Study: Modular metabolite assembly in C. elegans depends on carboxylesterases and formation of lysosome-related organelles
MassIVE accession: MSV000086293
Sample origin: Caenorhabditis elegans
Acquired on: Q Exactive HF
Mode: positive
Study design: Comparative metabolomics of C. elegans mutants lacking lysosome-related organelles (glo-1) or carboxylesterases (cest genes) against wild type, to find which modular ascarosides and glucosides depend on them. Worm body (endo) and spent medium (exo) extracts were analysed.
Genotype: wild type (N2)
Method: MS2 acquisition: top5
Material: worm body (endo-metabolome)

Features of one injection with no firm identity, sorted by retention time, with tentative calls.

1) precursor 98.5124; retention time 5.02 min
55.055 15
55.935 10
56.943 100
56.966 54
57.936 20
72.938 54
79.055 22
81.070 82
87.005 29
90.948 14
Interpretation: No formula scored well. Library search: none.

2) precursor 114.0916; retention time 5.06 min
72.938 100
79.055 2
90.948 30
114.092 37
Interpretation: Tentative composition C6H12NO+. Some main peaks are unassigned, so the spectrum may be mixed.

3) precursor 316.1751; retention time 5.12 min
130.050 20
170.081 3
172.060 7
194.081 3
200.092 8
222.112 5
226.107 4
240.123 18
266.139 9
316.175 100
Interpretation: Likely formula C15H25NO6 ([M+H]+, ion C15H26NO6+). (p = 0.89).
Annotated peaks: 316.175 = C15H26NO6+ precursor; 266.139 = C14H20NO4+ (CH6O2 lost); 200.092 = C9H14NO4+; 172.060 = C7H10NO4+; 170.081 = C8H12NO3+; 130.050 = C5H8NO3+

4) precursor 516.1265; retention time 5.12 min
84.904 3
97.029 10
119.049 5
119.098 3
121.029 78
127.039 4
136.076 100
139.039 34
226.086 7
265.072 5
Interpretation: By mass alone: 139.039 C7H7O3+, 136.076 C8H10NO+, 97.029 C5H5O2+. Often a marker: 136.076 (tyrosine immonium); isomers are possible. No formula scored well. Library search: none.

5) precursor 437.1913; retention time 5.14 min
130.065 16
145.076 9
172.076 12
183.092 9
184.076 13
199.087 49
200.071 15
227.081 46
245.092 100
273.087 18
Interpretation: By mass alone: 145.076 C9H9N2+, 130.065 C9H8N+. Often a marker: 130.065 (indole methylene); isomers are possible. No formula scored well. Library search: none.

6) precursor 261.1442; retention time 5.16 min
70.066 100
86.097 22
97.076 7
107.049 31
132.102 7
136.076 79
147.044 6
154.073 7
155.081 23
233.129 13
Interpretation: [M+H]+ of C11H20N2O5; a weak lead is gamma-Glutamylleucine, CC(C)CC(NC(=O)CCC(N)C(=O)O)C(=O)O or something close to it. Likely class: Carboxylic acids and derivatives. (p = 0.66).
Possible structures for C11H20N2O5 [M+H]+ (probability): gamma-Glutamylleucine, CC(C)CC(NC(=O)CCC(N)C(=O)O)C(=O)O (0.22); gamma-Glu-Ile, CCC(C)C(NC(=O)CCC(N)C(=O)O)C(=O)O (0.05); other (0.73)
Annotated peaks: 155.081 = C7H11N2O2+; 147.044 = C9H7O2+; 136.076 = C8H10NO+; 132.102 = C6H14NO2+; 107.049 = C7H7O+; 97.076 = C5H9N2+; 86.097 = C5H12N+; 70.066 = C4H8N+

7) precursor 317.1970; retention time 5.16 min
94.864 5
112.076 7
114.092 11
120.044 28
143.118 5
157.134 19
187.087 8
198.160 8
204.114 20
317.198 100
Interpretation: Tentative composition C17H25N4O2+. (p = 0.51).
Possible structures for C17H24N4O2 [M+H]+ (probability): CC(=O)NCCCCN1CCCN2C(=O)c3ccccc3NC12 (in silico) (0.16); other (0.84)
Annotated peaks: 317.198 = C17H25N4O2+ precursor; 204.114 = C11H14N3O+; 198.160 = C10H20N3O+; 187.087 = C11H11N2O+; 157.134 = C8H17N2O+; 143.118 = C7H15N2O+; 120.044 = C7H6NO+; 114.092 = C6H12NO+; 112.076 = C6H10NO+

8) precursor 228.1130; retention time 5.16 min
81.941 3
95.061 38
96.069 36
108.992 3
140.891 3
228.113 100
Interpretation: Likely formula C13H13N3O ([M+H]+, ion C13H14N3O+). (p = 0.90).
Annotated peaks: 228.113 = C13H14N3O+ precursor; 95.061 = C5H7N2+

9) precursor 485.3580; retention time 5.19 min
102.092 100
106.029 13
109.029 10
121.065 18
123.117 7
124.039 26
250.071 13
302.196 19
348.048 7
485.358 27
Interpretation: Tentatively CC1(C)CC(OC(=O)CCC(=O)OC2CC(C)(C)N(CCO)C(C)(C)C2)CC(C)(C)N1CCO (C26H48N2O6, [M+H]+). (p = 0.66).
Possible structures for C26H48N2O6 [M+H]+ (probability): CC1(C)CC(OC(=O)CCC(=O)OC2CC(C)(C)N(CCO)C(C)(C)C2)CC(C)(C)N1CCO (0.66); CCON1C(C)(C)CC(OC(=O)CCC(=O)OC2CC(C)(C)N(OCC)C(C)(C)C2)CC1(C)C (0.04); other (0.30)
Annotated peaks: 485.358 = C26H49N2O6+ precursor; 124.039 = C6H6NO2+; 123.117 = C9H15+; 121.065 = C8H9O+; 109.029 = C6H5O2+; 106.029 = C6H4NO+; 102.092 = C5H12NO+

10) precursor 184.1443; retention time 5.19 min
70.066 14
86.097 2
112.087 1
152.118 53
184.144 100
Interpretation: Likely formula C9H17N3O ([M+H]+, ion C9H18N3O+). (p = 0.78).
Annotated peaks: 184.144 = C9H18N3O+ precursor; 152.118 = C8H14N3+ (CH4O lost); 70.066 = C4H8N+

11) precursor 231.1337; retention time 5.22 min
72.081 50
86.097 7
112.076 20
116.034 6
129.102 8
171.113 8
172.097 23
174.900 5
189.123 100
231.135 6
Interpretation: Likely formula C10H18N2O4 ([M+H]+, ion C10H19N2O4+). Likely class: Carboxylic acids and derivatives. (p = 0.89).
Possible structures for C10H18N2O4 [M+H]+ (probability): N,N'-Diacetyl-lysine, CC(=O)NCCCCC(NC(C)=O)C(=O)O (0.11); CC(=O)NCCCCCNC(=O)CC(=O)O (in silico) (0.07); other (0.82)
Annotated peaks: 231.135 = C10H19N2O4+ precursor; 189.123 = C8H17N2O3+ (C2H2O lost); 172.097 = C8H14NO3+ (C2H5NO lost); 171.113 = C8H15N2O2+ (C2H4O2 lost); 129.102 = C6H13N2O+; 116.034 = C4H6NO3+; 112.076 = C6H10NO+; 86.097 = C5H12N+; 72.081 = C4H10N+

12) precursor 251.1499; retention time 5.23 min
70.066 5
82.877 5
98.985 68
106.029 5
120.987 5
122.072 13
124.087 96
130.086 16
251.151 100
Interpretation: By mass alone: 130.086 C6H12NO2+, 124.087 C6H10N3+, 122.072 C6H8N3+. No formula scored well. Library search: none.

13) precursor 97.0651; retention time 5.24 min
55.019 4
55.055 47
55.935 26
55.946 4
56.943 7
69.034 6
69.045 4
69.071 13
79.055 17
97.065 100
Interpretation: Tentative composition C6H9O+. Possibly formed in the source. (p = 0.81).
Annotated peaks: 97.065 = C6H9O+ precursor; 79.055 = C6H7+ (H2O lost); 69.071 = C5H9+ (CO lost); 69.034 = C4H5O+ (C2H4 lost); 55.055 = C4H7+ (C2H2O lost); 55.019 = C3H3O+ (C3H6 lost)

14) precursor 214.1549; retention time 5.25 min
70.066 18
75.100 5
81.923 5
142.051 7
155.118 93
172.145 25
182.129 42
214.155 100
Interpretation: Likely formula C10H19N3O2 ([M+H]+, ion C10H20N3O2+). (p = 0.71).
Possible structures for C10H19N3O2 [M+H]+ (probability): N-(4-acetamido-1-methylpiperidin-4-yl)acetamide, CC(=O)NC1(NC(C)=O)CCN(C)CC1 (0.17); other (0.83)
Annotated peaks: 214.155 = C10H20N3O2+ precursor; 182.129 = C9H16N3O+ (CH4O lost); 172.145 = C8H18N3O+ (C2H2O lost); 155.118 = C8H15N2O+ (C2H5NO lost); 70.066 = C4H8N+

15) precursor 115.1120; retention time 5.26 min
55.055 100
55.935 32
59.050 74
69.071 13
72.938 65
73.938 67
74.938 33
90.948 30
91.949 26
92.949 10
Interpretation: Likely formula C7H14O ([M+H]+, ion C7H15O+). Some main peaks are unassigned, so the spectrum may be mixed.

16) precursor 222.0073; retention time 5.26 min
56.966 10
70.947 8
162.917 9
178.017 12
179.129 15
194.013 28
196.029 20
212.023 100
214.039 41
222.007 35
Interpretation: Probably not a sample metabolite as such: calcium adduct ion, CaC8H8NO4+. (p = 0.82)

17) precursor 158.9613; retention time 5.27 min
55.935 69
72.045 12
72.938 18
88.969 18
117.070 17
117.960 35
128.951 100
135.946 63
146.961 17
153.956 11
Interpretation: Likely inorganic or metal-containing ion. (p = 0.80)

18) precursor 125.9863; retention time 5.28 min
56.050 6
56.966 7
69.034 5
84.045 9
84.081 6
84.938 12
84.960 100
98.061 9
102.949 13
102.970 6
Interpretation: No formula scored well. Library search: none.

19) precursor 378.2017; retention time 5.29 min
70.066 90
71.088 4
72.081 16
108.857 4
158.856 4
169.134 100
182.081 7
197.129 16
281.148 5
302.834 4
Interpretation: [M+H]+ of C19H27N3O5; a weak lead is Pro-Val-Tyr, CC(C)C(NC(=O)C1CCCN1)C(=O)NC(Cc1ccc(O)cc1)C(=O)O or something close to it. (p = 0.66).
Possible structures for C19H27N3O5 [M+H]+ (probability): Pro-Val-Tyr, CC(C)C(NC(=O)C1CCCN1)C(=O)NC(Cc1ccc(O)cc1)C(=O)O (0.66); other (0.34)
Annotated peaks: 197.129 = C10H17N2O2+; 182.081 = C9H12NO3+; 169.134 = C9H17N2O+; 72.081 = C4H10N+; 70.066 = C4H8N+

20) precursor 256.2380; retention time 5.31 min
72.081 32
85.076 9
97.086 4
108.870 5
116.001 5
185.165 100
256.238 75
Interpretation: Ranked ion formulas (unconfirmed): C14H30N3O+ (score 0.74, explains 83%). Top candidate: [M+H]+ of C14H29N3O. If C14H30N3O+: fragment formulas: 185.165 C10H21N2O+, 85.076 C4H9N2+, 72.081 C4H10N+. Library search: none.

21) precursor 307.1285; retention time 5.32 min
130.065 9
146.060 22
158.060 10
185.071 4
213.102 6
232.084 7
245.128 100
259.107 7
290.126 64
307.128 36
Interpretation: By mass alone: 158.060 C10H8NO+, 146.060 C9H8NO+, 130.065 C9H8N+. No formula scored well. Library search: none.

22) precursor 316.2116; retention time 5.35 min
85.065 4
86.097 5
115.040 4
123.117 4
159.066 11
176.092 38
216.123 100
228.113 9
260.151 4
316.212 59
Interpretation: [M+H]+ of C16H29NO5; a weak lead is COC(=O)CCC(=O)OCCN1C(C)(C)CC(O)CC1(C)C or something close to it. (p = 0.52).
Possible structures for C16H29NO5 [M+H]+ (probability): COC(=O)CCC(=O)OCCN1C(C)(C)CC(O)CC1(C)C (0.45); C=C(CC(=O)OC)OOCCN1C(C)(C)CC(O)CC1(C)C (0.06); COC(=O)CCC(=O)OCCN1C(C)(C)CCC(O)C1(C)C (0.03); other (0.46)
Annotated peaks: 316.212 = C16H30NO5+ precursor; 260.151 = C12H22NO5+ (C4H8 lost); 216.123 = C10H18NO4+; 176.092 = C7H14NO4+; 159.066 = C7H11O4+; 123.117 = C9H15+; 86.097 = C5H12N+

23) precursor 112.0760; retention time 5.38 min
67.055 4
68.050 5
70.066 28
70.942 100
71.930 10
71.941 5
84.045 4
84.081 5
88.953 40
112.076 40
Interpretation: Composition C6H10NO+; not identified further. Some main peaks are unassigned, so the spectrum may be mixed.

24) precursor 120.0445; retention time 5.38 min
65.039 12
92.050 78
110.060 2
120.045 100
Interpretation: Likely 2-Aminobenzoic acid, Nc1ccccc1C(=O)O or a close isomer (C7H7NO2, [M+H-H2O]+). (p = 0.74).
Possible structures for C7H7NO2 [M+H-H2O]+ (probability): 2-Aminobenzoic acid, Nc1ccccc1C(=O)O (0.47); other (0.53)
Annotated peaks: 120.045 = C7H6NO+ precursor; 92.050 = C6H6N+ (CO lost); 65.039 = C5H5+ (C2HNO lost)

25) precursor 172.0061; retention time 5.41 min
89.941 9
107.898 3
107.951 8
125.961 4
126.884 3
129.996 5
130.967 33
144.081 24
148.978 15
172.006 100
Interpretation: Likely inorganic or metal-containing ion. (p = 0.80)

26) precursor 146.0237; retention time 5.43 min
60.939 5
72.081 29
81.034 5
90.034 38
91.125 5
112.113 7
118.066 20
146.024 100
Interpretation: Composition C8H4NO2+; not identified further.

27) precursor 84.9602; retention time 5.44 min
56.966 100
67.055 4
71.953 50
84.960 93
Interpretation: Likely inorganic or metal-containing ion. A better scan would help confirm this. (p = 0.78)

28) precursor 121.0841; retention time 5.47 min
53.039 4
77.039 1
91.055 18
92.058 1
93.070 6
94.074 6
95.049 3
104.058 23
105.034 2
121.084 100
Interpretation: Tentative composition C8H10N+. The selected precursor is its M+1 isotope peak.

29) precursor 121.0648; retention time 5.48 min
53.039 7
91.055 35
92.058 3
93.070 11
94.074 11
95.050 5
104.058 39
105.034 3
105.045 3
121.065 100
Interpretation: Composition C8H9O+; not identified further. (p = 0.98).
Annotated peaks: 121.065 = C8H9O+ precursor; 105.034 = C7H5O+ (CH4 lost); 95.050 = C6H7O+ (C2H2 lost); 93.070 = C7H9+ (CO lost); 91.055 = C7H7+ (CH2O lost); 53.039 = C4H5+ (C4H4O lost)

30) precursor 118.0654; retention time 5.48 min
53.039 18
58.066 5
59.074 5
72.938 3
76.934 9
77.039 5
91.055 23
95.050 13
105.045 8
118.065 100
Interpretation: Tentative composition C8H8N+. Possibly formed in the source. (p = 0.64).
Annotated peaks: 118.065 = C8H8N+ precursor; 91.055 = C7H7+ (HCN lost); 77.039 = C6H5+ (C2H3N lost); 53.039 = C4H5+ (C4H3N lost)

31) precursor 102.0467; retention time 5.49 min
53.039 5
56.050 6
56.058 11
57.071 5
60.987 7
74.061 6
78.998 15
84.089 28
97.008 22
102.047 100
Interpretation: No formula scored well. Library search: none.

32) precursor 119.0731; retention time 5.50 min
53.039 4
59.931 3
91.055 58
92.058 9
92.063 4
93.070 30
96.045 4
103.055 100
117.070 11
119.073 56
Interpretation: By mass alone: 103.055 C8H7+, 91.055 C7H7+. Often a marker: 91.055 (benzyl or tropylium); isomers are possible. No formula scored well. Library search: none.

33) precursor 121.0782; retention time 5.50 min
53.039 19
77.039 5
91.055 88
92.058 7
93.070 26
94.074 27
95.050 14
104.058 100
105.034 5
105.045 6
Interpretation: By mass alone: 105.045 C6H5N2+, 93.070 C7H9+, 91.055 C7H7+, 77.039 C6H5+. Often a marker: 91.055 (benzyl or tropylium); isomers are possible. No formula scored well. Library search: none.

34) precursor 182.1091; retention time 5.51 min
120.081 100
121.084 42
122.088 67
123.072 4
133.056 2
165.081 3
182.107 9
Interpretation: Mass differences fit C2H4O2 to 122.088. No formula scored well. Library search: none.
